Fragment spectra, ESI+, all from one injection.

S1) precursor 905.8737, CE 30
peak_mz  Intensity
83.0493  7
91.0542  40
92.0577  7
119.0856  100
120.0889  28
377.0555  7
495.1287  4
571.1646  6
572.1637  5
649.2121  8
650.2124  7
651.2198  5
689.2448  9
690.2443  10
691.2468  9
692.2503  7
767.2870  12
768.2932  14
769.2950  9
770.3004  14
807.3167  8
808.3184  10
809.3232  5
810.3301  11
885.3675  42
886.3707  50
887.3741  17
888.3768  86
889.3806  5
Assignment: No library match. Formula: undetermined. Low-mass fragments fit 119.0856 C9H11+, 91.0542 C7H7+, 83.0493 C5H7O+. The spectrum may be mixed. Eluted at 3.4 min.

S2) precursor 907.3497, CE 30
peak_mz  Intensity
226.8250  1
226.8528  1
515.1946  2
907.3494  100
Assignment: [M+Na]+ of C53H58O8P2; best candidate, uncertain: CC(C)(c1ccccc1)c1ccc(OP2(=O)OCC3(CO2)COP(=O)(Oc2ccc(C(C)(C)c4ccccc4)cc2C(C)(C)c2ccccc2)OC3)c(C(C)(C)c2ccccc2)c1. This ion alone may not settle the call. (p = 0.52). Eluted at 3.4 min.

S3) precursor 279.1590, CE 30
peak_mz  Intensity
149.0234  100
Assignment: [M+H]+ of C16H22O4; best candidate, uncertain: MEHP, CCCCC(CC)COC(=O)c1ccccc1C(=O)O. Class: Benzene and substituted derivatives. (p = 0.66). Eluted at 3.4 min.
Structure candidates for C16H22O4 [M+H]+, most likely first: 0.66 MEHP, CCCCC(CC)COC(=O)c1ccccc1C(=O)O | 0.04 Octyl hydrogen phthalate, CCCCCCCCOC(=O)c1ccccc1C(=O)O | 0.30 not listed
Fragment ions: m/z 149.0234 C8H5O3+

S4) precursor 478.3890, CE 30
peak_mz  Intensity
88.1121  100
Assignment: Best ion formula, uncertain: C29H52NO4+. (p = 0.81). Eluted at 3.4 min.
Fragment ions: m/z 88.1121 C5H14N+

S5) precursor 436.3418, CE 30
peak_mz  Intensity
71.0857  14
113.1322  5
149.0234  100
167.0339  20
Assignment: Ion C26H46NO4+, likely [M+NH4]+ of C26H42O4; structure open. Class: Benzene and substituted derivatives. (p = 0.93). Eluted at 3.4 min.
Structure candidates for C26H42O4 [M+NH4]+, most likely first: 0.11 Dinonyl phthalate, CCCCCCCCCOC(=O)c1ccccc1C(=O)OCCCCCCCCC | 0.05 Octyl decyl phthalate, CCCCCCCCCCOC(=O)c1ccccc1C(=O)OCCCCCCCC | 0.04 1-O-heptyl 2-O-undecyl benzene-1,2-dicarboxylate, CCCCCCCCCCCOC(=O)c1ccccc1C(=O)OCCCCCCC | 0.03 bis(2-ethylheptyl) benzene-1,2-dicarboxylate, CCCCCC(CC)COC(=O)c1ccccc1C(=O)OCC(CC)CCCCC | 0.77 not listed
Fragment ions: m/z 71.0857 C5H11+ | m/z 113.1322 C8H17+ | m/z 149.0234 C8H5O3+ | m/z 167.0339 C8H7O4+

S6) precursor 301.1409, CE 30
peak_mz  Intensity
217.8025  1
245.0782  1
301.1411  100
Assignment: Composition C16H22NaO4+; not identified further. A better scan would help confirm this. Eluted at 3.5 min.

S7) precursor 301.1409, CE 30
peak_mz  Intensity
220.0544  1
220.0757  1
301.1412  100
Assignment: Composition C16H22NaO4+; not identified further. A better scan would help confirm this. Eluted at 3.5 min.

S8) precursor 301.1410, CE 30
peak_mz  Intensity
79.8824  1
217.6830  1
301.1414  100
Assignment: Best ion formula, uncertain: C16H22NaO4+. A better scan would help confirm this. Eluted at 3.6 min.

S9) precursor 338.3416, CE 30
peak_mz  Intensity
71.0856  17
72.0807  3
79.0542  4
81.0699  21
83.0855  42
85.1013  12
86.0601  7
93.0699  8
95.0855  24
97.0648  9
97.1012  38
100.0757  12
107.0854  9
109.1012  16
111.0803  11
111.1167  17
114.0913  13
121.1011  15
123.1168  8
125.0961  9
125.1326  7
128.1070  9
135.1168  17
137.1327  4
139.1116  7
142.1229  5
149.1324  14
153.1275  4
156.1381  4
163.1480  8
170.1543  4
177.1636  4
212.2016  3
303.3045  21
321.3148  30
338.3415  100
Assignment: Ion C22H44NO+, likely [M+H]+ of C22H43NO; structure open. (p = 0.98). Eluted at 3.6 min.
Fragment ions: m/z 71.0856 C5H11+ | m/z 72.0807 C4H10N+ | m/z 79.0542 C6H7+ | m/z 81.0699 C6H9+ | m/z 83.0855 C6H11+ | m/z 85.1013 C6H13+ | m/z 86.0601 C4H8NO+ | m/z 93.0699 C7H9+ | m/z 95.0855 C7H11+ | m/z 97.0648 C6H9O+ | m/z 97.1012 C7H13+ | m/z 100.0757 C5H10NO+ | m/z 107.0854 C8H11+ | m/z 109.1012 C8H13+ | m/z 111.0803 C7H11O+ | m/z 111.1167 C8H15+ | m/z 114.0913 C6H12NO+ | m/z 121.1011 C9H13+ | m/z 123.1168 C9H15+ | m/z 125.0961 C8H13O+ | m/z 125.1326 C9H17+ | m/z 128.1070 C7H14NO+ | m/z 135.1168 C10H15+ | m/z 137.1327 C10H17+ | m/z 139.1116 C9H15O+ | m/z 142.1229 C8H16NO+ | m/z 149.1324 C11H17+ | m/z 153.1275 C10H17O+ | m/z 156.1381 C9H18NO+ | m/z 163.1480 C12H19+ | m/z 170.1543 C10H20NO+ | m/z 177.1636 C13H21+ | m/z 212.2016 C13H26NO+ | m/z 303.3045 C22H39+ | m/z 321.3148 C22H41O+ | m/z 338.3415 C22H44NO+ precursor

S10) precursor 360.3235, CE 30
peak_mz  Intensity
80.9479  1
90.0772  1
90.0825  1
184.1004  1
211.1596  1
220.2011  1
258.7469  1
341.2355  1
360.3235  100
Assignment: Composition C22H43NNaO+; not identified further. This ion alone may not settle the call. Eluted at 3.6 min.

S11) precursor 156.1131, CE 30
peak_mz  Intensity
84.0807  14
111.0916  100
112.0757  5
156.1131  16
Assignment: Ion C7H14N3O+, likely [M+H]+ of C7H13N3O; structure open. (p = 0.71). Eluted at 3.6 min.
Fragment ions: m/z 84.0807 C5H10N+ | m/z 111.0916 C6H11N2+ | m/z 112.0757 C6H10NO+ | m/z 156.1131 C7H14N3O+ precursor

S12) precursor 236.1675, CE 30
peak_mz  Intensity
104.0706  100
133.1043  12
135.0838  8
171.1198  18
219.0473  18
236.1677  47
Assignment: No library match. Formula candidates: C11H26NO2S+ (69% of fragment height). Under C11H26NO2S+: peaks explained: 171.1198 C10H19S+, 135.0838 C6H15OS+, 133.1043 C7H17S+, 104.0706 C4H10NO2+. Eluted at 3.6 min.

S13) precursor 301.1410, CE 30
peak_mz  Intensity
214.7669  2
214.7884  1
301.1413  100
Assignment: Composition C16H22NaO4+; not identified further. This ion alone may not settle the call. Eluted at 3.7 min.

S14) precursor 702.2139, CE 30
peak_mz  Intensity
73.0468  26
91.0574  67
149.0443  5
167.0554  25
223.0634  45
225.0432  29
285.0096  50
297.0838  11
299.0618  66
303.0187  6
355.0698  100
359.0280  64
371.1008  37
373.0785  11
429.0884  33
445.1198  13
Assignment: Likely siloxane background ion. (p = 0.95). Eluted at 3.7 min.

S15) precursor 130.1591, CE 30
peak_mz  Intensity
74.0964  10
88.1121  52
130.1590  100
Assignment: Composition C8H20N+; not identified further. (p = 1.00). Eluted at 3.8 min.
Fragment ions: m/z 74.0964 C4H12N+ | m/z 88.1121 C5H14N+ | m/z 130.1590 C8H20N+ precursor

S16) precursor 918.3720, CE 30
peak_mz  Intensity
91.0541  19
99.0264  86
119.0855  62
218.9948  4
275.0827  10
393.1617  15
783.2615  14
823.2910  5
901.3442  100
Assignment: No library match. Formula: undetermined. Losses from the precursor: NH3 to 901.3442. Low-mass fragments fit 119.0855 C9H11+, 91.0541 C7H7+. Eluted at 3.8 min.

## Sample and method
Sample origin: Homo sapiens
Acquired on: Thermo Q Exactive HF hybrid Orbitrap
Run details: mass range: lowmz; treatment: fatty acid supplementation; method: reversed phase C18, positive mode; genotype: HADHA mutant; material: iPSC-derived cardiomyocytes; time: 6 days
Dataset: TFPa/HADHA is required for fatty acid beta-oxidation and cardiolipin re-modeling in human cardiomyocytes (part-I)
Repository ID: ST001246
